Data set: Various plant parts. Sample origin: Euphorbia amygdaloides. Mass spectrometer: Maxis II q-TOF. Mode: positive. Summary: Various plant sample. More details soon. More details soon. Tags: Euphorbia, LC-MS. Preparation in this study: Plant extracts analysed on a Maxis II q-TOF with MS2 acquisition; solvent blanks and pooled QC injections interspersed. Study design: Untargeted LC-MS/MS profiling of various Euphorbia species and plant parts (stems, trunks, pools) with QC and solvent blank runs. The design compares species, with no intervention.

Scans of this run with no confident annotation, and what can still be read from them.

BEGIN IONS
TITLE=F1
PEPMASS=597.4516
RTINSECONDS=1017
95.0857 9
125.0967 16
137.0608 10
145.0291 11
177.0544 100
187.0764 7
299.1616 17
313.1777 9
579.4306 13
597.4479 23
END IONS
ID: Best ion formula, uncertain: C38H61O5+.
Annotated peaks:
- 597.4479: C38H61O5+ (precursor)
- 313.1777: C20H25O3+
- 299.1616: C19H23O3+
- 177.0544: C10H9O3+
- 95.0857: C7H11+

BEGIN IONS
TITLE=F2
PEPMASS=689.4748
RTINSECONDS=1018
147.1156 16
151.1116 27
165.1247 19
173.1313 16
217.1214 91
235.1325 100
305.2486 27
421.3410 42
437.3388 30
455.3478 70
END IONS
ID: Best ion formula, uncertain: C39H70KO7+.
Annotated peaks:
- 455.3478: C25H52KO4+
- 437.3388: C25H50KO3+
- 421.3410: C25H50KO2+
- 235.1325: C14H19O3+
- 217.1214: C14H17O2+
- 173.1313: C13H17+
- 151.1116: C10H15O+
- 147.1156: C11H15+

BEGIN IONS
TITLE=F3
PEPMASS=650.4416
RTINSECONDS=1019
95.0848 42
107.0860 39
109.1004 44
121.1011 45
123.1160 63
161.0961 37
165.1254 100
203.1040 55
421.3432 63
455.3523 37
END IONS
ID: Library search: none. Formula: undetermined. Fragments with one fitting formula: 123.1160 C9H15+, 109.1004 C8H13+, 95.0848 C7H11+.

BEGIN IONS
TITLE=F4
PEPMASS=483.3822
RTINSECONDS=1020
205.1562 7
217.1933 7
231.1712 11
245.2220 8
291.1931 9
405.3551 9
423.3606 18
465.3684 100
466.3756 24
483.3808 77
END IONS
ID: Ion C32H51O3+, likely [M+H]+ of C32H50O3; structure open. Likely class: Prenol lipids.
Annotated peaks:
- 483.3808: C32H51O3+ (precursor)
- 465.3684: C32H49O2+
- 423.3606: C30H47O+
- 291.1931: C18H27O3+
- 217.1933: C16H25+

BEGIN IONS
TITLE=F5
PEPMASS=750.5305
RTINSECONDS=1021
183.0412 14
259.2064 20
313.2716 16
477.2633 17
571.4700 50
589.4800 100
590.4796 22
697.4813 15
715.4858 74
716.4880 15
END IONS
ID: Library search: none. Formula: undetermined.

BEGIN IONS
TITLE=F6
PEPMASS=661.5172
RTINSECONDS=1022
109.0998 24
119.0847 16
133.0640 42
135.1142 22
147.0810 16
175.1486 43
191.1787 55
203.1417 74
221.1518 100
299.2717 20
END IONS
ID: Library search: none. Formula: undetermined. Fragments with one fitting formula: 119.0847 C9H11+, 109.0998 C8H13+.

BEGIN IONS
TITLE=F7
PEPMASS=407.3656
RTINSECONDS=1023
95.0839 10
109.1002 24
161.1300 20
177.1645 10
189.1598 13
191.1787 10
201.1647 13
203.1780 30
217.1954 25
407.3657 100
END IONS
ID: Ion formula C30H47+; adduct and structure open. This scan alone may not settle the call.

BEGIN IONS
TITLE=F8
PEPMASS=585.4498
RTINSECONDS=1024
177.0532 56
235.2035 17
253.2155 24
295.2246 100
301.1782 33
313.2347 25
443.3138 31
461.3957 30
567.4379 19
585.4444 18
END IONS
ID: Best ion formula, uncertain: C37H61O5+.
Annotated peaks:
- 585.4444: C37H61O5+ (precursor)
- 567.4379: C37H59O4+
- 461.3957: C30H53O3+
- 443.3138: C28H43O4+
- 313.2347: C18H33O4+
- 301.1782: C19H25O3+
- 295.2246: C18H31O3+
- 253.2155: C16H29O2+
- 235.2035: C16H27O+
- 177.0532: C10H9O3+

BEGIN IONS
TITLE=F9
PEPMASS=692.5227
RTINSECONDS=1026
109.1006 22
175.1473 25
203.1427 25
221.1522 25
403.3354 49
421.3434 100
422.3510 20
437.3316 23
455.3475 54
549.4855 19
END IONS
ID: Best ion formula, uncertain: C44H70NO5+.
Annotated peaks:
- 549.4855: C35H65O4+
- 455.3475: C30H47O3+
- 422.3510: C30H46O+•
- 421.3434: C30H45O+
- 403.3354: C30H43+
- 221.1522: C14H21O2+
- 203.1427: C14H19O+
- 175.1473: C13H19+
- 109.1006: C8H13+

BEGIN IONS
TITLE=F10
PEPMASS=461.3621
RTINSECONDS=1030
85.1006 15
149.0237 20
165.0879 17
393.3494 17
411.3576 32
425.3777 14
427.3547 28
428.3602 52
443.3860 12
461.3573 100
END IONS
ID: Best ion formula, uncertain: C29H49O4+.

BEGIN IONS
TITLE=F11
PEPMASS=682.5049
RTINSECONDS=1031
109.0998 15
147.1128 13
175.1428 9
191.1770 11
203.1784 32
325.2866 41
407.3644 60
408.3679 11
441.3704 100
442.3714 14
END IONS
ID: Ion C42H68NO6+, likely [M+NH4]+ of C42H64O6; structure open.
Annotated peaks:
- 441.3704: C30H49O2+
- 407.3644: C30H47+
- 325.2866: C24H37+
- 203.1784: C15H23+
- 109.0998: C8H13+

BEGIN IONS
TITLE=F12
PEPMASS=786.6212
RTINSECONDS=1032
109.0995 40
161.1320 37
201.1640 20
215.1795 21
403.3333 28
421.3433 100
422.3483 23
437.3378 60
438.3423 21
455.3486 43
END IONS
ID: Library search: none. Formula: undetermined.

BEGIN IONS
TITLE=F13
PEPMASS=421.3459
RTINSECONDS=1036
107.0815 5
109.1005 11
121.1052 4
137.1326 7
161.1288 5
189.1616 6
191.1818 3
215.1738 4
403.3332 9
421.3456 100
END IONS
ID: Ion formula C30H45O+; adduct and structure open.

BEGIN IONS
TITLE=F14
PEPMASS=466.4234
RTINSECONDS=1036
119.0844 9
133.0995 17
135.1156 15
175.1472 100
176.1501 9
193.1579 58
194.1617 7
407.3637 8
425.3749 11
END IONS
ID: Ion C29H56NO3+, likely [M+NH4]+ of C29H52O3; structure open.
Possible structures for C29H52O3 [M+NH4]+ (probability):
- CCCCCCCCCCCCCCCC(=O)OC1CC(C)=C(CCC(C)=O)C(C)(C)C1 (in silico) 0.11
- none of these 0.89
Annotated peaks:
- 193.1579: C13H21O+
- 175.1472: C13H19+
- 135.1156: C10H15+
- 119.0844: C9H11+

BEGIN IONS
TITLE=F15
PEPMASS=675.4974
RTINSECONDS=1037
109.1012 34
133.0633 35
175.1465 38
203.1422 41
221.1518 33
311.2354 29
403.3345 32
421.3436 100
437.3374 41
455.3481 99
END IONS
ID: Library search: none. Formula: undetermined. Fragments with one fitting formula: 109.1012 C8H13+.

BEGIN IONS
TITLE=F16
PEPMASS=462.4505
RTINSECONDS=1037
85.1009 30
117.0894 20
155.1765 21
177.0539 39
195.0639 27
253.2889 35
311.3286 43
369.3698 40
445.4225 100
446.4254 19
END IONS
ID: [M+NH4]+ of C27H56O4; a weak lead is 1-[1-(1-octadecoxypropan-2-yloxy)propan-2-yloxy]propan-2-ol, CCCCCCCCCCCCCCCCCCOCC(C)OCC(C)OCC(C)O or something close to it.
Possible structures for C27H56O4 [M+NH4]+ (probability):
- 1-[1-(1-octadecoxypropan-2-yloxy)propan-2-yloxy]propan-2-ol, CCCCCCCCCCCCCCCCCCOCC(C)OCC(C)OCC(C)O 0.16
- none of these 0.84
Annotated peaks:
- 445.4225: C27H57O4+
- 369.3698: C24H49O2+
- 117.0894: C6H13O2+
- 85.1009: C6H13+

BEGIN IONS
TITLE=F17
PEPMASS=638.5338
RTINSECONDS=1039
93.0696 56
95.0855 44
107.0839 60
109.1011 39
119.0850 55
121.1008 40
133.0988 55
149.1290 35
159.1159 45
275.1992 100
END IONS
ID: Best ion formula, uncertain: C38H72NO6+.
Annotated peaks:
- 275.1992: C18H27O2+
- 159.1159: C12H15+
- 119.0850: C9H11+
- 109.1011: C8H13+
- 95.0855: C7H11+
- 93.0696: C7H9+

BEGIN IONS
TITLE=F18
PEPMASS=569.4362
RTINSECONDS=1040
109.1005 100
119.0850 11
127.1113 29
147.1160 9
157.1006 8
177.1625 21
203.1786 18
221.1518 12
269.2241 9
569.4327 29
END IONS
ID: Ion C40H57O2+, likely [M+H]+ of C40H56O2; structure open. This scan alone may not settle the call.
Possible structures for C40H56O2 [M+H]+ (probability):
- Zeaxanthin, CC(C=CC=C(C)C=CC1=C(C)CC(O)CC1(C)C)=CC=CC=C(C)C=CC=C(C)C=CC1=C(C)CC(O)CC1(C)C 0.23
- CC(C=CC=C(C)C=CC1=C(C)CCCC1(C)C)=CC=CC=C(C)C=CC=C(C)C1=CC2C(C)(C)CC(O)CC2(C)O1 0.03
- Cryptocapsin, CC(C=CC=C(C)C=CC(=O)C1(C)CC(O)CC1(C)C)=CC=CC=C(C)C=CC=C(C)C=CC1=C(C)CCCC1(C)C 0.03
- none of these 0.71
Annotated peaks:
- 569.4327: C40H57O2+ (precursor)
- 269.2241: C20H29+
- 221.1518: C14H21O2+
- 203.1786: C15H23+
- 177.1625: C13H21+
- 157.1006: C12H13+
- 147.1160: C11H15+
- 127.1113: C8H15O+
- 119.0850: C9H11+
- 109.1005: C8H13+

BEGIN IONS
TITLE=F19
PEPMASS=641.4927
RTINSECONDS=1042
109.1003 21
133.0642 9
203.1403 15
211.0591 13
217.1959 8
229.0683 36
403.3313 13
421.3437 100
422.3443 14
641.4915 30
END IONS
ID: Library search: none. Formula: undetermined. Fragments with one fitting formula: 109.1003 C8H13+.

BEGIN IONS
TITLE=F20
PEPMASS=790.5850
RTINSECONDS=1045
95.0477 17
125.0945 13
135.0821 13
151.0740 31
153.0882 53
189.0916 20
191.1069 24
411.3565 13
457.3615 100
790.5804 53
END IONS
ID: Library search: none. Formula: undetermined.

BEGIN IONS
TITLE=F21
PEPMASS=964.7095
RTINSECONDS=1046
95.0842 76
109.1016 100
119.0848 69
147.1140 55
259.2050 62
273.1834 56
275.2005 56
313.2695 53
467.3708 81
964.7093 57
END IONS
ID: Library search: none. Formula: undetermined. Fragments with one fitting formula: 119.0848 C9H11+.

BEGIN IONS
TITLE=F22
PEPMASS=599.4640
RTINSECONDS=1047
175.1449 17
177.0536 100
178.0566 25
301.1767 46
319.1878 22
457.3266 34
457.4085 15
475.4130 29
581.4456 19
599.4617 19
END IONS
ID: Best ion formula, uncertain: C38H63O5+. This scan alone may not settle the call.
Annotated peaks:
- 599.4617: C38H63O5+ (precursor)
- 475.4130: C31H55O3+
- 457.3266: C29H45O4+
- 319.1878: C19H27O4+
- 301.1767: C19H25O3+
- 177.0536: C10H9O3+

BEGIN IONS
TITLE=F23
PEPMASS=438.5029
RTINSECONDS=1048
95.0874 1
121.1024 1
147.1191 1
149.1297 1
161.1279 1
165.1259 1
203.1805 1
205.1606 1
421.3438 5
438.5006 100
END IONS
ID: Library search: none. Formula: undetermined.

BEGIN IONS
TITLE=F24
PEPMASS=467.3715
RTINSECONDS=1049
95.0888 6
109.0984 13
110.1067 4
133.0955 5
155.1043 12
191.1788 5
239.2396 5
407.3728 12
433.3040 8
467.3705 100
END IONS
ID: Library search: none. Formula: undetermined.

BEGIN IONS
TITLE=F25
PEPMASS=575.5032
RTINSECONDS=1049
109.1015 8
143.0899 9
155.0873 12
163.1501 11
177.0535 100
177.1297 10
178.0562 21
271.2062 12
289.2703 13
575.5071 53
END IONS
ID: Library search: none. Formula: undetermined.

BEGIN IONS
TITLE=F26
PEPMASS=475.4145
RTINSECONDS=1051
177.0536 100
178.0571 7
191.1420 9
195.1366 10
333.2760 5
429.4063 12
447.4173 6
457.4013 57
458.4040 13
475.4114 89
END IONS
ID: Ion formula C31H55O3+; adduct and structure open.

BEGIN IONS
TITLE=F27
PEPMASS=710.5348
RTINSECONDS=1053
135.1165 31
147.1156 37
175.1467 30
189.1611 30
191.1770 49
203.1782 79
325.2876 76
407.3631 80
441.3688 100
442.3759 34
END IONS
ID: Best ion formula, uncertain: C44H72NO6+.
Annotated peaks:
- 442.3759: C30H50O2+•
- 441.3688: C30H49O2+
- 407.3631: C30H47+
- 325.2876: C24H37+
- 203.1782: C15H23+
- 175.1467: C13H19+
- 147.1156: C11H15+
- 135.1165: C10H15+

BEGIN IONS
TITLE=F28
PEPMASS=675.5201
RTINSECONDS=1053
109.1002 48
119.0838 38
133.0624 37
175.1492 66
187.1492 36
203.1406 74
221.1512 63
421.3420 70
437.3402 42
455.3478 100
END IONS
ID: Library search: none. Formula: undetermined. Fragments with one fitting formula: 109.1002 C8H13+.

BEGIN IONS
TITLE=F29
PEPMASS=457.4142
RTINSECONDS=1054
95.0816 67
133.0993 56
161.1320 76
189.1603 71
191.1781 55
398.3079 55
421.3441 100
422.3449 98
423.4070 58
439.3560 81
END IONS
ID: Best ion formula, uncertain: C30H53N2O+. Much of the strong signal is not assigned to this ion.

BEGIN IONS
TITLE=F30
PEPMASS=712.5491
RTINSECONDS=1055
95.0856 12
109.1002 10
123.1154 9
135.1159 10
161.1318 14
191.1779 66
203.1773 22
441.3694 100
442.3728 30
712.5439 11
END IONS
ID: [M+NH4]+ of C44H70O6; a weak lead is C=C(C)C1CCC2(CCC(=O)OC3CCCC3)CCC3(C)C(CCC4C5(C)CCC(OC(=O)CC(C)(C)CC(=O)O)C(C)(C)C5CCC43C)C12 or something close to it.
Annotated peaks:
- 712.5439: C44H74NO6+ (precursor)
- 441.3694: C30H49O2+
- 203.1773: C15H23+
- 191.1779: C14H23+
- 135.1159: C10H15+
- 123.1154: C9H15+
- 109.1002: C8H13+
- 95.0856: C7H11+

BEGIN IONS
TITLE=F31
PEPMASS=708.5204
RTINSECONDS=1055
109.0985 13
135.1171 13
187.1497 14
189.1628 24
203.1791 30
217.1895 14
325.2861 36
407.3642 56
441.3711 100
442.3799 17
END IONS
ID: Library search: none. Formula: undetermined.

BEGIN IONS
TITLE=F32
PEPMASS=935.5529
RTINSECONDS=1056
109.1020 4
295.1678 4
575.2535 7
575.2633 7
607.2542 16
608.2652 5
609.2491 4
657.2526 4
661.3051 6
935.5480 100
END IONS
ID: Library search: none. Formula: undetermined.

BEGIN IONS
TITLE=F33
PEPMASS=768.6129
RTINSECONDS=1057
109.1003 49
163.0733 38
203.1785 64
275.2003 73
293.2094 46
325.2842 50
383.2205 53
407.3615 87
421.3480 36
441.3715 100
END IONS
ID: Ion C48H82NO6+, likely [M+NH4]+ of C48H78O6; structure open.
Annotated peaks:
- 441.3715: C30H49O2+
- 421.3480: C23H49O6+
- 383.2205: C24H31O4+
- 293.2094: C18H29O3+
- 275.2003: C18H27O2+
- 203.1785: C15H23+
- 109.1003: C8H13+

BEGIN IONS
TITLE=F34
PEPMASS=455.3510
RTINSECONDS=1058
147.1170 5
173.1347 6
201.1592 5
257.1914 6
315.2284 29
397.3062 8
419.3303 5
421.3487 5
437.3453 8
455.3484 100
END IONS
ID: Ion formula C30H47O3+; adduct and structure open. This scan alone may not settle the call.
